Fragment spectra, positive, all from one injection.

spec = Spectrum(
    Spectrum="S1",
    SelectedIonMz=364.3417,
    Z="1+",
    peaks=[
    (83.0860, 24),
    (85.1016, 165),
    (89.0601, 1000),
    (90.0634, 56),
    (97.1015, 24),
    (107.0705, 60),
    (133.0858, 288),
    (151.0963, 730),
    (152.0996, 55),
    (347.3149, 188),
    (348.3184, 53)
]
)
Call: Tentatively 2-[2-(2-tetradecoxyethoxy)ethoxy]ethanol, CCCCCCCCCCCCCCOCCOCCOCCO or a related isomer (C20H42O4, [M+NH4]+). Confidence 0.61. Retention 5.9 min.
Peak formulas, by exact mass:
m/z 85.1016 C6H13+
m/z 107.0705 C4H11O3+
m/z 151.0963 C6H15O4+
m/z 347.3149 C20H43O4+ loss of NH3
Possible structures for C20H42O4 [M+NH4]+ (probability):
2-[2-(2-tetradecoxyethoxy)ethoxy]ethanol, CCCCCCCCCCCCCCOCCOCCOCCO 61%
not listed 39%

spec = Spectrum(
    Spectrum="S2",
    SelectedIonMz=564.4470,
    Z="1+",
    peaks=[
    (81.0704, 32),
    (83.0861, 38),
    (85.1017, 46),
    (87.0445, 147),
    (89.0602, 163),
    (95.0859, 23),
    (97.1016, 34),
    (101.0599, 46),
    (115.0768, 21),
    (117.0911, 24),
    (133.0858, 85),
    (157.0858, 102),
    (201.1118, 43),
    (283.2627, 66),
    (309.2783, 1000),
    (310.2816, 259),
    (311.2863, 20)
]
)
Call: Tentatively CCCCCCCCC=CCCCCCCCC(=O)OCCOCCOCCOCCOCCOCCO or a related isomer (C30H58O8, [M+NH4]+). Confidence 0.65. Retention 5.9 min.
Peak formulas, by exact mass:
m/z 85.1017 C6H13+
m/z 87.0445 C4H7O2+
m/z 101.0599 C5H9O2+
m/z 157.0858 C8H13O3+
m/z 201.1118 C10H17O4+
m/z 283.2627 C18H35O2+
m/z 309.2783 C20H37O2+
Possible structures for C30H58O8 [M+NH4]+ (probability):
CCCCCCCCC=CCCCCCCCC(=O)OCCOCCOCCOCCOCCOCCO 65%
not listed 35%

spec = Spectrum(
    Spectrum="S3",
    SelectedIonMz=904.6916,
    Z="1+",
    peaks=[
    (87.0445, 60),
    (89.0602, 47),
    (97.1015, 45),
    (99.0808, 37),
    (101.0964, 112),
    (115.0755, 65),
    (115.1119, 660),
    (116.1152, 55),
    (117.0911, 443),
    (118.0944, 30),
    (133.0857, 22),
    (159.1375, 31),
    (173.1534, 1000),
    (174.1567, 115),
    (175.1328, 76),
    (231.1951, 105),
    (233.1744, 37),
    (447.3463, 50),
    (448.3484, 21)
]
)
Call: Tentative composition C46H98NO15+. Confidence 0.66. Retention 5.9 min.
Peak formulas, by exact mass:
m/z 87.0445 C4H7O2+
m/z 89.0602 C4H9O2+
m/z 97.1015 C7H13+
m/z 101.0964 C6H13O+
m/z 115.0755 C6H11O2+
m/z 115.1119 C7H15O+
m/z 117.0911 C6H13O2+
m/z 173.1534 C10H21O2+
m/z 175.1328 C9H19O3+
m/z 231.1951 C13H27O3+
m/z 447.3463 C28H47O4+
Possible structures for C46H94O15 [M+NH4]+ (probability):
CCCCOCC(C)OCC(C)OCC(C)OCC(C)OCC(C)OCC(C)OCC(C)OCC(C)OCC(C)OCC(C)OCC(C)OCC(C)OCC(C)OCC(C)O 43%
CCCCOC(C)COC(C)COC(C)COC(C)COC(C)COC(C)COC(C)COC(C)COC(C)COC(C)COC(C)COC(C)COC(C)COC(C)CO 9%
not listed 48%

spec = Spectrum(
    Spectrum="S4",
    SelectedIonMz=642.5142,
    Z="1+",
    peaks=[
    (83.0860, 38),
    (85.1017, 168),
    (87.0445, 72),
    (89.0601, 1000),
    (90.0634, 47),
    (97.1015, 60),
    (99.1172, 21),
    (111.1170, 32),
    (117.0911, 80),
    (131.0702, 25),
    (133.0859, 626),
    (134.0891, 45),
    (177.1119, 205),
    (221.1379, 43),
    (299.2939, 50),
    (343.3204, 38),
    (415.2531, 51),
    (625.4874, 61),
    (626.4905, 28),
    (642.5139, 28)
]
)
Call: Tentatively CCCCCCCCCCCCCCCOCCOCCOCCOCCOCCOCCOCCOCCOCCO or a related isomer (C33H68O10, [M+NH4]+). Class: Organooxygen compounds. Confidence 0.52. Retention 5.9 min.
Peak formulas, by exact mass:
m/z 85.1017 C6H13+
m/z 87.0445 C4H7O2+
m/z 89.0601 C4H9O2+
m/z 97.1015 C7H13+
m/z 117.0911 C6H13O2+
m/z 133.0859 C6H13O3+
m/z 177.1119 C8H17O4+
m/z 221.1379 C10H21O5+
m/z 299.2939 C19H39O2+
m/z 415.2531 C18H39O10+
m/z 625.4874 C33H69O10+ loss of NH3
m/z 642.5139 precursor
Possible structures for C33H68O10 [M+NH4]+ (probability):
CCCCCCCCCCCCCCCOCCOCCOCCOCCOCCOCCOCCOCCOCCO 52%
not listed 48%

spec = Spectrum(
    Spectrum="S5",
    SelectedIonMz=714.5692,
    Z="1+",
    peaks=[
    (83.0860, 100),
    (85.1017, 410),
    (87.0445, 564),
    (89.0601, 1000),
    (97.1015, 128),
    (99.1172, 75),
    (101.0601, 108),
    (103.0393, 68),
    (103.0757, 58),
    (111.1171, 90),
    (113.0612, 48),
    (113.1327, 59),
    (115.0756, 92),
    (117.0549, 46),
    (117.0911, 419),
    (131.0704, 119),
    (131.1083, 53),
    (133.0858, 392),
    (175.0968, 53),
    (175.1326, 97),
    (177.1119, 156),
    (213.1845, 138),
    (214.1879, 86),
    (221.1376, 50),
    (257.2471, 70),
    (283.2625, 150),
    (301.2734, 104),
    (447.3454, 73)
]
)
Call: Likely formula C37H76O11 ([M+NH4]+, ion C37H80NO11+). A better scan would help confirm this. Confidence 0.79. Retention 5.9 min.
Peak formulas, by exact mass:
m/z 83.0860 C6H11+
m/z 85.1017 C6H13+
m/z 87.0445 C4H7O2+
m/z 97.1015 C7H13+
m/z 99.1172 C7H15+
m/z 101.0601 C5H9O2+
m/z 103.0393 C4H7O3+
m/z 103.0757 C5H11O2+
m/z 111.1171 C8H15+
m/z 113.1327 C8H17+
m/z 115.0756 C6H11O2+
m/z 117.0549 C5H9O3+
m/z 117.0911 C6H13O2+
m/z 131.0704 C6H11O3+
m/z 175.0968 C8H15O4+
m/z 175.1326 C9H19O3+
m/z 213.1845 C13H25O2+
m/z 257.2471 C16H33O2+
m/z 283.2625 C18H35O2+
m/z 301.2734 C18H37O3+
Possible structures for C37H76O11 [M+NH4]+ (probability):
CCCCCCCCCCCCCCCCCOCCOCCOCCOCCOCCOCCOCCOCCOCCOCCO 28%
CCCCCCCCCCCCCCCOCCOCCOCCOCCOCCOCCOCCOCCOCCOCCOCC 5%
not listed 67%

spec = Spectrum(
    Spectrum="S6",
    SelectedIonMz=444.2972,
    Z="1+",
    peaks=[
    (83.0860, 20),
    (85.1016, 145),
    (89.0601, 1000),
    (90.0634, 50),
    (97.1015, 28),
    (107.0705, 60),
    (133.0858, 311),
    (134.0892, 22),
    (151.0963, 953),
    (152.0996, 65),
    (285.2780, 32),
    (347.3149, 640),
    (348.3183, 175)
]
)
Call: [M+NH4]+ of C20H42O7S; probably 2-[2-(2-tetradecoxyethoxy)ethoxy]ethyl hydrogen sulfate, CCCCCCCCCCCCCCOCCOCCOCCOS(=O)(=O)O or a near isomer. Confidence 0.72. Retention 5.9 min.
Peak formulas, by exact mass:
m/z 85.1016 C6H13+
m/z 89.0601 C4H9O2+
m/z 107.0705 C4H11O3+
m/z 133.0858 C6H13O3+
m/z 151.0963 C6H15O4+
m/z 347.3149 C20H43O4+ loss of H3NO3S
Possible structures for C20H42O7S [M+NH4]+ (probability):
2-[2-(2-tetradecoxyethoxy)ethoxy]ethyl hydrogen sulfate, CCCCCCCCCCCCCCOCCOCCOCCOS(=O)(=O)O 72%
not listed 28%

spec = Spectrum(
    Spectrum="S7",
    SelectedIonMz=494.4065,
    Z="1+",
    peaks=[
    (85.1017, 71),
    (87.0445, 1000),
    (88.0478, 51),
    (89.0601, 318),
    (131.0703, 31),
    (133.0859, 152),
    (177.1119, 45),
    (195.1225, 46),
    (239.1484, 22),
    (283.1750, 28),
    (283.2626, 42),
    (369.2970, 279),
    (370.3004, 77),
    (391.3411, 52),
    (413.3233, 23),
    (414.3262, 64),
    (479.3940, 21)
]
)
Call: Likely formula C26H52O7 ([M+NH4]+, ion C26H56NO7+). Confidence 0.79. Retention 5.9 min.
Peak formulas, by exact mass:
m/z 85.1017 C6H13+
m/z 87.0445 C4H7O2+
m/z 195.1225 C8H19O5+
m/z 391.3411 C22H47O5+ loss of C4H9NO2
Possible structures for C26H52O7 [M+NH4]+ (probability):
CCCCCCCCCCCCCCOCCOCCOCCOCCOCCOC(C)=O (in silico) 6%
CCCCCCCCCCCCCCCC(=O)OCCOCCOCCOCCOCCO 4%
CCCCCCCCCCCCCCOCCOCCOCCOCCOCCC(=O)OC (in silico) 3%
not listed 87%

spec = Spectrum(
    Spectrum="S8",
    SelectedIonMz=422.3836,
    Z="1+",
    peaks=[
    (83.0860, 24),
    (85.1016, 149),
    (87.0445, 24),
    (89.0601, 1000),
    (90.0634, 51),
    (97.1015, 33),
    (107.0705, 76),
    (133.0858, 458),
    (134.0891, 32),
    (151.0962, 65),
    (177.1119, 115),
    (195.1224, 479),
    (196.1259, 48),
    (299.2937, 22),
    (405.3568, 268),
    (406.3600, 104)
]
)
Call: Tentatively 2-[2-[2-(2-pentadecoxyethoxy)ethoxy]ethoxy]ethanol, CCCCCCCCCCCCCCCOCCOCCOCCOCCO or a related isomer (C23H48O5, [M+NH4]+). Confidence 0.53. Retention 5.9 min.
Peak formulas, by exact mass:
m/z 85.1016 C6H13+
m/z 107.0705 C4H11O3+
m/z 151.0962 C6H15O4+
m/z 195.1224 C8H19O5+
m/z 405.3568 C23H49O5+ loss of NH3
Possible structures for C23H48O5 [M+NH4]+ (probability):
2-[2-[2-(2-pentadecoxyethoxy)ethoxy]ethoxy]ethanol, CCCCCCCCCCCCCCCOCCOCCOCCOCCO 53%
not listed 47%

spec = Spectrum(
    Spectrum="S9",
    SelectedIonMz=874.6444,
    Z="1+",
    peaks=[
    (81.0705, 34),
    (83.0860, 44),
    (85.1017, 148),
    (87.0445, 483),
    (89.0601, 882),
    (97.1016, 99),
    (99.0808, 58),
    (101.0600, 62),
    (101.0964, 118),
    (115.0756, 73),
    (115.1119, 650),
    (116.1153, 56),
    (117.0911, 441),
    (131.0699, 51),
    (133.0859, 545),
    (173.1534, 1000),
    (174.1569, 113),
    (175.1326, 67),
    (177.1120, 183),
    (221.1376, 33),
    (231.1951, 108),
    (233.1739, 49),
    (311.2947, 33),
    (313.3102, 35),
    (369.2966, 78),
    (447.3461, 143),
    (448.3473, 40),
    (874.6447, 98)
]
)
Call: Likely formula C44H88O15 ([M+NH4]+, ion C44H92NO15+). A better scan would help confirm this. Confidence 0.74. Retention 5.9 min.
Peak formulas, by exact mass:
m/z 83.0860 C6H11+
m/z 85.1017 C6H13+
m/z 87.0445 C4H7O2+
m/z 89.0601 C4H9O2+
m/z 97.1016 C7H13+
m/z 99.0808 C6H11O+
m/z 101.0600 C5H9O2+
m/z 101.0964 C6H13O+
m/z 115.0756 C6H11O2+
m/z 115.1119 C7H15O+
m/z 117.0911 C6H13O2+
m/z 131.0699 C6H11O3+
m/z 133.0859 C6H13O3+
m/z 173.1534 C10H21O2+
m/z 175.1326 C9H19O3+
m/z 177.1120 C8H17O4+
m/z 231.1951 C13H27O3+
m/z 447.3461 C28H47O4+
m/z 874.6447 precursor
Possible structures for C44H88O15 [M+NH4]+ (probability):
CCCCCCCCCCCCCCCCCC(=O)OCCOCCOCCOCCOCCOCCOCCOCCOCCOCCOCCOCCOCCO (in silico) 16%
not listed 84%

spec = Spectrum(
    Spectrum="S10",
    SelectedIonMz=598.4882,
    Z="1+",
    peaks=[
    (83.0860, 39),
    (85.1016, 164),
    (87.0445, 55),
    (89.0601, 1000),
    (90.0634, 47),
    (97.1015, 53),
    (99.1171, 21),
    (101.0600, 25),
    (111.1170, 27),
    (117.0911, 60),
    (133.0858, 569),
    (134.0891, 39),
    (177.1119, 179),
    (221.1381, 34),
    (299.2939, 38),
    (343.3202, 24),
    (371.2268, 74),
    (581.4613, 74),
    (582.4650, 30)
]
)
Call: Tentatively CCCCCCCCCCCCCCCOCCOCCOCCOCCOCCOCCOCCOCCO or a related isomer (C31H64O9, [M+NH4]+). Confidence 0.68. Retention 5.9 min.
Peak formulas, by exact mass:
m/z 85.1016 C6H13+
m/z 87.0445 C4H7O2+
m/z 97.1015 C7H13+
m/z 117.0911 C6H13O2+
m/z 371.2268 C16H35O9+
m/z 581.4613 C31H65O9+ loss of NH3
Possible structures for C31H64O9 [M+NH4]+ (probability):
CCCCCCCCCCCCCCCOCCOCCOCCOCCOCCOCCOCCOCCO 68%
not listed 32%

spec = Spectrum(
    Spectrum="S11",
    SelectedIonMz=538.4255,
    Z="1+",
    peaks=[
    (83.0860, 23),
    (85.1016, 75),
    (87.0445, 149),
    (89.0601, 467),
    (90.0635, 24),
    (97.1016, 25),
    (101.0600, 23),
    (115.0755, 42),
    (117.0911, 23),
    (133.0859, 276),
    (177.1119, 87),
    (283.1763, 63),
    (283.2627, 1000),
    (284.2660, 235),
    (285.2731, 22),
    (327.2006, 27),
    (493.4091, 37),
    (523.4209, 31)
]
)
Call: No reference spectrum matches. No formula scored well. Low-mass fragments fit 133.0859 C6H13O3+, 89.0601 C4H9O2+, 87.0445 C4H7O2+, 85.1016 C6H13+. Retention 5.9 min.

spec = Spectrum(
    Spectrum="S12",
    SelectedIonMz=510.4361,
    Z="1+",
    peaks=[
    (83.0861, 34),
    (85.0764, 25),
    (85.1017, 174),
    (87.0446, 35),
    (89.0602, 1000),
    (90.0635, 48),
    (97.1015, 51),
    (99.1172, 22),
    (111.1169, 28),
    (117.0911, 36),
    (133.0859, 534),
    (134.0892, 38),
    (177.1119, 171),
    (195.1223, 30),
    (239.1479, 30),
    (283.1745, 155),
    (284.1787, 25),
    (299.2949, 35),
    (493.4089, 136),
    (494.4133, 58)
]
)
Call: Tentatively CCCCCCCCCCCCCCCOCCOCCOCCOCCOCCOCCO or a related isomer (C27H56O7, [M+NH4]+). Confidence 0.51. Retention 5.9 min.
Peak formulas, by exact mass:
m/z 85.1017 C6H13+
m/z 97.1015 C7H13+
m/z 283.1745 C12H27O7+
m/z 493.4089 C27H57O7+ loss of NH3
Possible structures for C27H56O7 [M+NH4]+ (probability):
CCCCCCCCCCCCCCCOCCOCCOCCOCCOCCOCCO 51%
not listed 49%

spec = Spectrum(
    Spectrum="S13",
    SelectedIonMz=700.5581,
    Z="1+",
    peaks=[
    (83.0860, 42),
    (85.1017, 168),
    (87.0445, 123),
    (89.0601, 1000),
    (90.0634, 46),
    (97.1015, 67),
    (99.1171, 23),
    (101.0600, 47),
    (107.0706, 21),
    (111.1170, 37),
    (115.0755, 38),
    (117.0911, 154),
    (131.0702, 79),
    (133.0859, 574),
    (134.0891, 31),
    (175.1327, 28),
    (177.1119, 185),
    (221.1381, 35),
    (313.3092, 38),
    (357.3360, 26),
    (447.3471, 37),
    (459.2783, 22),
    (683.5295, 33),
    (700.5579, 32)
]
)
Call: Tentatively CCCCCCCCCCCCCCCCOCCOCCOCCOCCOCCOCCOCCOCCOCCOCCO or a related isomer (C36H74O11, [M+NH4]+). Class: Organooxygen compounds. Confidence 0.51. Retention 6.0 min.
Peak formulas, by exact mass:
m/z 83.0860 C6H11+
m/z 85.1017 C6H13+
m/z 87.0445 C4H7O2+
m/z 89.0601 C4H9O2+
m/z 97.1015 C7H13+
m/z 101.0600 C5H9O2+
m/z 117.0911 C6H13O2+
m/z 131.0702 C6H11O3+
m/z 133.0859 C6H13O3+
m/z 177.1119 C8H17O4+
m/z 700.5579 precursor
Possible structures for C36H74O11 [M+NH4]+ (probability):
CCCCCCCCCCCCCCCCOCCOCCOCCOCCOCCOCCOCCOCCOCCOCCO 51%
not listed 49%

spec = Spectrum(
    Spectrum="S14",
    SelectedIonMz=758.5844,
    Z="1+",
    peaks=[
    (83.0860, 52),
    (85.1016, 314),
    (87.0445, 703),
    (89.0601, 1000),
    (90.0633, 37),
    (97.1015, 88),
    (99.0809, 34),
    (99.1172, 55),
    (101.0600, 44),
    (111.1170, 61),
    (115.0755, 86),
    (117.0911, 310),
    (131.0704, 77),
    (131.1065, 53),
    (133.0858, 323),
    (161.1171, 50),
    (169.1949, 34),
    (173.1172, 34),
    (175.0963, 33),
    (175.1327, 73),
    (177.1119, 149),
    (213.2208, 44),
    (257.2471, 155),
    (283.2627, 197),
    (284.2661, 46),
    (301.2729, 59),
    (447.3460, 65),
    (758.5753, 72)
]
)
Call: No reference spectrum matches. No formula scored well. Low-mass fragments fit 133.0858 C6H13O3+, 131.1065 C7H15O2+, 131.0704 C6H11O3+, 117.0911 C6H13O2+, 115.0755 C6H11O2+, 111.1170 C8H15+, 99.1172 C7H15+, 97.1015 C7H13+, 89.0601 C4H9O2+, 87.0445 C4H7O2+, 85.1016 C6H13+, 83.0860 C6H11+. Retention 5.9 min.

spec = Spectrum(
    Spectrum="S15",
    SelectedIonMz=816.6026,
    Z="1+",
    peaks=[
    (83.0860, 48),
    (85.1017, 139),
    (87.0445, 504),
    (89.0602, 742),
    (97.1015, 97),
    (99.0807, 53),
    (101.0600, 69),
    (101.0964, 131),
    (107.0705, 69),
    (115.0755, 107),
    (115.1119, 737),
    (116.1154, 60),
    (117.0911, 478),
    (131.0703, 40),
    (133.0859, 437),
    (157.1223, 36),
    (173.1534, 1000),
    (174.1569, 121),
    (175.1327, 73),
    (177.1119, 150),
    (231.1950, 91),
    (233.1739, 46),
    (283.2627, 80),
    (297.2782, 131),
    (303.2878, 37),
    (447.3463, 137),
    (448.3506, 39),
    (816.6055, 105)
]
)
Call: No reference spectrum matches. No formula scored well. Low-mass fragments fit 133.0859 C6H13O3+, 117.0911 C6H13O2+, 115.1119 C7H15O+, 115.0755 C6H11O2+, 107.0705 C4H11O3+, 101.0964 C6H13O+, 101.0600 C5H9O2+, 99.0807 C6H11O+, 97.1015 C7H13+, 89.0602 C4H9O2+, 87.0445 C4H7O2+, 85.1017 C6H13+. Retention 5.9 min.

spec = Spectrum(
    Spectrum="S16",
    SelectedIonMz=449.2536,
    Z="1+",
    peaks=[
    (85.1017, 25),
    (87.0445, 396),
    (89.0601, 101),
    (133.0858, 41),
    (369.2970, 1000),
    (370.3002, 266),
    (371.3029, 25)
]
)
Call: [M+Na]+ of C20H42O7S; probably 2-[2-(2-tetradecoxyethoxy)ethoxy]ethyl hydrogen sulfate, CCCCCCCCCCCCCCOCCOCCOCCOS(=O)(=O)O or a near isomer. Confidence 0.76. Retention 5.9 min.
Peak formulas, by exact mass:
m/z 87.0445 C4H7O2+
m/z 89.0601 C4H9O2+
m/z 133.0858 C6H13O3+
m/z 369.2970 C20H42NaO4+ loss of SO3
Possible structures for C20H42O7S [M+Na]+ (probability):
2-[2-(2-tetradecoxyethoxy)ethoxy]ethyl hydrogen sulfate, CCCCCCCCCCCCCCOCCOCCOCCOS(=O)(=O)O 76%
not listed 24%

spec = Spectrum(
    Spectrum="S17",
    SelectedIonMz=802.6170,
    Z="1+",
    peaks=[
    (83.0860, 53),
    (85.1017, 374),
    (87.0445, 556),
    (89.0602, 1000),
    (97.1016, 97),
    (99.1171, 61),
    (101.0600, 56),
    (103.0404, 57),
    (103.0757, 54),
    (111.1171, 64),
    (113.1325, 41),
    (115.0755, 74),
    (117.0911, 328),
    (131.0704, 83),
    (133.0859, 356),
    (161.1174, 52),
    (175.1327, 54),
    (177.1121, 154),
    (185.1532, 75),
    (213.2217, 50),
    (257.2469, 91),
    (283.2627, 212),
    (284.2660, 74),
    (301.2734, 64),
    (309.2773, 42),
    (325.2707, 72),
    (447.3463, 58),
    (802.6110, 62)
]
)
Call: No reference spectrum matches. No formula scored well. Low-mass fragments fit 161.1174 C8H17O3+, 133.0859 C6H13O3+, 131.0704 C6H11O3+, 117.0911 C6H13O2+, 115.0755 C6H11O2+, 111.1171 C8H15+, 103.0757 C5H11O2+, 101.0600 C5H9O2+, 99.1171 C7H15+, 97.1016 C7H13+, 89.0602 C4H9O2+, 87.0445 C4H7O2+, 85.1017 C6H13+, 83.0860 C6H11+. Retention 5.9 min.

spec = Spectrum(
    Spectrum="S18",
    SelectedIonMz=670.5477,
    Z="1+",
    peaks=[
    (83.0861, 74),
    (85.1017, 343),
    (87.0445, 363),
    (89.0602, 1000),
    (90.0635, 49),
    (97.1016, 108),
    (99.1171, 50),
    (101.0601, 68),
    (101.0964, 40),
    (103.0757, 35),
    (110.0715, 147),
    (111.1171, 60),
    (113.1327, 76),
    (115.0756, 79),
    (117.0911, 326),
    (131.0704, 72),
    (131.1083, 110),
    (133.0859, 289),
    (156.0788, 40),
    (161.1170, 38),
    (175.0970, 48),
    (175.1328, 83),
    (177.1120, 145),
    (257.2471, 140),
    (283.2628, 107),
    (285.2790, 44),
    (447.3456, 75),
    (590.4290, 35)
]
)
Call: Tentatively CCCCCCCCCCCCCCOCC(C)OCC(C)OCC(C)OCCOCCOCCOCCOCCOCCO or a related isomer (C35H72O10, [M+NH4]+). Confidence 0.51. Retention 6.0 min.
Peak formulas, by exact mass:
m/z 83.0861 C6H11+
m/z 85.1017 C6H13+
m/z 87.0445 C4H7O2+
m/z 97.1016 C7H13+
m/z 99.1171 C7H15+
m/z 101.0601 C5H9O2+
m/z 101.0964 C6H13O+
m/z 111.1171 C8H15+
m/z 113.1327 C8H17+
m/z 115.0756 C6H11O2+
m/z 117.0911 C6H13O2+
m/z 131.0704 C6H11O3+
m/z 175.0970 C8H15O4+
m/z 175.1328 C9H19O3+
m/z 257.2471 C16H33O2+
m/z 283.2628 C18H35O2+
m/z 285.2790 C18H37O2+

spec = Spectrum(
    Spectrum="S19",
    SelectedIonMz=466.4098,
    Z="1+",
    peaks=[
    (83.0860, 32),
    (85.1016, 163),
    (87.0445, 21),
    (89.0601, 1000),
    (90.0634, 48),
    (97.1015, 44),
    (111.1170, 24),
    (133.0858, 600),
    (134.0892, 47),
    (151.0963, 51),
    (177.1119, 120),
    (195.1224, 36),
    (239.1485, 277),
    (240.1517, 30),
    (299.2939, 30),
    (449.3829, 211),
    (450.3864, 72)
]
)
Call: Tentatively CCCCCCCCCCCCCCCOCCOCCOCCOCCOCCO or a related isomer (C25H52O6, [M+NH4]+). Confidence 0.54. Retention 5.9 min.
Peak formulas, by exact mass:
m/z 85.1016 C6H13+
m/z 97.1015 C7H13+
m/z 151.0963 C6H15O4+
m/z 239.1485 C10H23O6+
m/z 449.3829 C25H53O6+ loss of NH3
Possible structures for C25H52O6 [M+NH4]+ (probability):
CCCCCCCCCCCCCCCOCCOCCOCCOCCOCCO 54%
not listed 46%

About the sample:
Source given for the study: environmental samples
Instrument: Q Exactive
This injection: extract: 50% ethanol swab; material: surface swab; setting: roommates apartment
Study: MS Human Habitat Group 4
